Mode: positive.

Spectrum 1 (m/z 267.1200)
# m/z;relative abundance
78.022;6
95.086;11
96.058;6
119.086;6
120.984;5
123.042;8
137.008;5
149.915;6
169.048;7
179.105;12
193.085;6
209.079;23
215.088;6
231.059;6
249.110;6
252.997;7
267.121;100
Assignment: Tentative composition C12H20NaO5+. Estimated probability 0.73.
Annotated peaks: 267.121: C12H20NaO5+ precursor; 249.110: C12H18NaO4+ (H2O lost); 209.079: C9H14NaO4+ (C3H6O lost); 193.085: C9H14NaO3+ (C3H6O2 lost); 179.105: C9H16NaO2+ (C3H4O3 lost); 169.048: C6H10NaO4+ (C6H10O lost); 123.042: C5H8NaO2+; 119.086: C9H11+; 95.086: C7H11+

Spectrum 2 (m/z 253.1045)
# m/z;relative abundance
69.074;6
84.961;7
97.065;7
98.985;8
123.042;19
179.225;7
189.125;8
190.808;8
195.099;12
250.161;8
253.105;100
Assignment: Tentative composition C11H18NaO5+. Estimated probability 0.55.
Possible structures for C11H18O5 [M+Na]+ (probability): 20% diethyl 2-(2-ethenoxyethyl)propanedioate, C=COCCC(C(=O)OCC)C(=O)OCC; 80% other
Annotated peaks: 253.105: C11H18NaO5+ precursor; 195.099: C9H16NaO3+ (C2H2O2 lost); 123.042: C5H8NaO2+; 97.065: C6H9O+

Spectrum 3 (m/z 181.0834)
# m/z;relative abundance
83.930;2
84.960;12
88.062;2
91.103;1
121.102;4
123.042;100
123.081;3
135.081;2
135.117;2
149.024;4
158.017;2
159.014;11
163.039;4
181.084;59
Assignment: Tentative composition C8H14NaO3+. Estimated probability 0.87.
Possible structures for C8H14O3 [M+Na]+ (probability): 27% 1-hydroxypropyl 2-methylbut-2-enoate, CC=C(C)C(=O)OC(O)CC; 9% 4-hydroxy-4-methylheptane-2,6-dione, CC(=O)CC(C)(O)CC(C)=O; 7% 1-hydroxypropyl 3-methylbut-2-enoate, CCC(O)OC(=O)C=C(C)C; 6% 6-hydroxy-6-methylheptane-2,4-dione, CC(=O)CC(=O)CC(C)(C)O; 51% other
Annotated peaks: 181.084: C8H14NaO3+ precursor; 123.042: C5H8NaO2+ (C3H6O lost)

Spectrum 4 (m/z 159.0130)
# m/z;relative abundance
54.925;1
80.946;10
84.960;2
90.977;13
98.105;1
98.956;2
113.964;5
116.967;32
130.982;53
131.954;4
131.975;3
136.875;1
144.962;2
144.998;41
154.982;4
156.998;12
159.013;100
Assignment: Reads as inorganic or metal-containing ion. Estimated probability 0.80.

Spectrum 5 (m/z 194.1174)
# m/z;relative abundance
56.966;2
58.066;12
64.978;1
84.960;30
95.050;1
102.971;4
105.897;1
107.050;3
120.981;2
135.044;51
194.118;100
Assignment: Tentatively (4-carboxyphenyl)methyl-trimethylazanium, C[N+](C)(C)Cc1ccc(C(=O)O)cc1 (C11H16NO2, [M]+). Estimated probability 0.53.
Possible structures for C11H16NO2 [M]+ (probability): 53% (4-carboxyphenyl)methyl-trimethylazanium, C[N+](C)(C)Cc1ccc(C(=O)O)cc1; 5% (3-carboxyphenyl)methyl-trimethylazanium, C[N+](C)(C)Cc1cccc(C(=O)O)c1; 42% other
Annotated peaks: 194.118: C11H16NO2+ precursor; 135.044: C8H7O2+ (C3H9N lost); 107.050: C7H7O+ (C4H9NO lost); 58.066: C3H8N+

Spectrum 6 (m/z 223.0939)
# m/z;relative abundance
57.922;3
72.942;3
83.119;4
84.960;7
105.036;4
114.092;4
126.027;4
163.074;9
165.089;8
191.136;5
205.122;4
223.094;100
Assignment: Tentative composition C10H16NaO4+.

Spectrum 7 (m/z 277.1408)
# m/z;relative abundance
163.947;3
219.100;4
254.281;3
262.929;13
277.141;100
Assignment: Tentative composition C14H22NaO4+.

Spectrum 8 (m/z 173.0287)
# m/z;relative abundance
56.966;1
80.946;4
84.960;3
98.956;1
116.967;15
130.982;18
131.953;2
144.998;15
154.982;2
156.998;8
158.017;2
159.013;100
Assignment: Probably not a sample metabolite as such: magnesium adduct ion, MgC4H6N4ONa+. Estimated probability 0.83.

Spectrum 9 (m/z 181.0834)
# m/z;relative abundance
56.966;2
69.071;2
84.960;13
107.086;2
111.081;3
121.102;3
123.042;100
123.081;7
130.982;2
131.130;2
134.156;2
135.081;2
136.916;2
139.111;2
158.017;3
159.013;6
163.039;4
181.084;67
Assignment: Tentative composition C8H14NaO3+. Estimated probability 0.87.
Possible structures for C8H14O3 [M+Na]+ (probability): 27% 1-hydroxypropyl 2-methylbut-2-enoate, CC=C(C)C(=O)OC(O)CC; 9% 4-hydroxy-4-methylheptane-2,6-dione, CC(=O)CC(C)(O)CC(C)=O; 7% 1-hydroxypropyl 3-methylbut-2-enoate, CCC(O)OC(=O)C=C(C)C; 6% 6-hydroxy-6-methylheptane-2,4-dione, CC(=O)CC(=O)CC(C)(C)O; 51% other
Annotated peaks: 181.084: C8H14NaO3+ precursor; 123.081: C8H11O+ (H3NaO2 lost); 123.042: C5H8NaO2+ (C3H6O lost)

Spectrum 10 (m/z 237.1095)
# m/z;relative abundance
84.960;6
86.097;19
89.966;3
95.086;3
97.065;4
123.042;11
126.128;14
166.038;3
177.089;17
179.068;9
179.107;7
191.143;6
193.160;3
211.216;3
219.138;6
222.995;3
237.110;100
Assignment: Neutral losses: C2H4O2 to 177.089. Low-mass fragments fit 97.065 C6H9O+, 95.086 C7H11+. Formula: undetermined. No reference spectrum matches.

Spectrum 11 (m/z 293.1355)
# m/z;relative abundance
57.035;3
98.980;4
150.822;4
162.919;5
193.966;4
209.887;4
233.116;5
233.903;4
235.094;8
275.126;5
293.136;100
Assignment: Tentative composition C14H22NaO5+.

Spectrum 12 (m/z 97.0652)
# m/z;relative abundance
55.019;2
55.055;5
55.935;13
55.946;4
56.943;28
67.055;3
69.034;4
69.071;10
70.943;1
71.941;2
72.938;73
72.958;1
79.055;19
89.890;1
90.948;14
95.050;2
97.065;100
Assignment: Tentative composition C6H9O+. This spectrum alone may not be enough to confirm it. Much of the strong signal is not assigned to this ion.

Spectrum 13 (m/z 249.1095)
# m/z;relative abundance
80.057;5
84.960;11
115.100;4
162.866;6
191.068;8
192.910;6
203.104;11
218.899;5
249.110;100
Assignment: Tentative composition C12H18NaO4+. This ion alone may not settle the call.

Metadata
Acquired on: Q Exactive
Preparation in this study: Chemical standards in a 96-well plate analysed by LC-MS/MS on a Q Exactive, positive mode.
This injection: method: positive mode, Q Exactive; run type: standard; material: chemical standard
Study: MSMS-Chooser - GNPS00004
Keywords: GNPS, MSMS-Chooser, Chemical Standards
Accession: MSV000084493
